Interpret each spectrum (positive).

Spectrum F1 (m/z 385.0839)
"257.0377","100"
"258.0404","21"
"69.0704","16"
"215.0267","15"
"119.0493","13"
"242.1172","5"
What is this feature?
Low-mass fragments fit 69.0704 C5H9+. Candidate ion formulas, none certain: C19H17N2O5S+ (score 0.10, explains 81%). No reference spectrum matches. tR 11.1 min.

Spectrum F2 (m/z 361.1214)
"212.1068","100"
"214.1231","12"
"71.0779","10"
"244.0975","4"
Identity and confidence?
Ion formula probably C18H21N2O4S+. (p = 0.59). tR 11.1 min.
Peak formulas, by exact mass: m/z 212.1068 C14H14NO+ | m/z 214.1231 C14H16NO+ | m/z 244.0975 C14H14NO3+

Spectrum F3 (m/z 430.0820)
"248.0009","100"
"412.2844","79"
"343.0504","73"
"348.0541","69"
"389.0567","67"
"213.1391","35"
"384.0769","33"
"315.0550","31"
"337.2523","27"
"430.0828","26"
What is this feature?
Losses from the precursor: CH2O2 to 384.0769. No confident formula. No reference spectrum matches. tR 11.1 min.

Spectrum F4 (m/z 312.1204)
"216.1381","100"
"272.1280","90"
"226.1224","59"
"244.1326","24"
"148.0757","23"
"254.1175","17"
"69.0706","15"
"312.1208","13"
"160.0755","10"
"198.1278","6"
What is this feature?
Ion C16H19NNaO4+, likely [M+Na]+ of C16H19NO4; structure open. This ion alone may not settle the call. (p = 0.85). tR 11.1 min.
Peak formulas, by exact mass: m/z 69.0706 C5H9+ | m/z 148.0757 C9H10NO+ | m/z 160.0755 C10H10NO+ | m/z 198.1278 C14H16N+ | m/z 216.1381 C14H18NO+ (C2HNaO3 lost) | m/z 226.1224 C15H16NO+ (CH3NaO3 lost) | m/z 244.1326 C15H18NO2+ (CHNaO2 lost) | m/z 254.1175 C16H16NO2+ (H3NaO2 lost) | m/z 272.1280 C16H18NO3+ (HNaO lost) | m/z 312.1208 precursor

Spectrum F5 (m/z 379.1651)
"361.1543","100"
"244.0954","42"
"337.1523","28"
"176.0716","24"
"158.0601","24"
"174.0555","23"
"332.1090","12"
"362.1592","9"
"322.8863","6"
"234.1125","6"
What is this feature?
Ion formula probably C22H23N2O4+. (p = 0.51). tR 11.1 min.
Peak formulas, by exact mass: m/z 158.0601 C10H8NO+ | m/z 174.0555 C10H8NO2+ | m/z 234.1125 C13H16NO3+ | m/z 244.0954 C14H14NO3+ | m/z 361.1543 C22H21N2O3+ (H2O lost)

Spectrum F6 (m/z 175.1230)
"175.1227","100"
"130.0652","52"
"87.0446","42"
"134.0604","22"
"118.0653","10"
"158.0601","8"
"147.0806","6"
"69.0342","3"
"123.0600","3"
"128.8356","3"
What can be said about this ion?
Ion formula C11H15N2+; adduct and structure open. tR 11.1 min.

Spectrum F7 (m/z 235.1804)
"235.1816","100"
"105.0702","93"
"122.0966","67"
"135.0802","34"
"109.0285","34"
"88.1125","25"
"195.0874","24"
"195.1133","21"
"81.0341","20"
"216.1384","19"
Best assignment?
Ion C14H23N2O+, likely [M+H]+ of C14H22N2O; structure open. (p = 0.88). tR 11.2 min.
Peak formulas, by exact mass: m/z 81.0341 C5H5O+ | m/z 88.1125 C5H14N+ | m/z 105.0702 C8H9+ | m/z 122.0966 C8H12N+ | m/z 135.0802 C9H11O+ | m/z 235.1816 precursor
Candidates for C14H22N2O [M+H]+, with the chance of each: 2-(tert-butylamino)-N-(2-phenylethyl)acetamide, CC(C)(C)NCC(=O)NCCc1ccccc1: 0.17 | 1-pentyl-3-(2-phenylethyl)urea, CCCCCNC(=O)NCCc1ccccc1: 0.10 | 4-amino-4-methyl-N-(2-phenylethyl)pentanamide, CC(C)(N)CCC(=O)NCCc1ccccc1: 0.07 | not listed: 0.66

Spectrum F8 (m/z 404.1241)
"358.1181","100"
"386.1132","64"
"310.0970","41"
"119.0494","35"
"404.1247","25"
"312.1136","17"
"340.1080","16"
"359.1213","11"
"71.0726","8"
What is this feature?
Ion C22H18N3O5+, likely [M+H]+ of C22H17N3O5; structure open. (p = 0.78). tR 11.2 min.
Peak formulas, by exact mass: m/z 119.0494 C8H7O+ | m/z 310.0970 C20H12N3O+ (C2H6O4 lost) | m/z 312.1136 C20H14N3O+ (C2H4O4 lost) | m/z 340.1080 C21H14N3O2+ (CH2O2 + H2O lost) | m/z 358.1181 C21H16N3O3+ (CH2O2 lost) | m/z 386.1132 C22H16N3O4+ (H2O lost) | m/z 404.1247 precursor

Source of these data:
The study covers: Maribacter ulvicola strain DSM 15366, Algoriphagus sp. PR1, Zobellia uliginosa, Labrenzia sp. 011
Sample metadata: medium: marine broth; extract: SPE with methanol steps (20, 50, 100%)
Project: SPE extracts of four marine bacteria cultured in marine broth
Tags: Marine bacteria
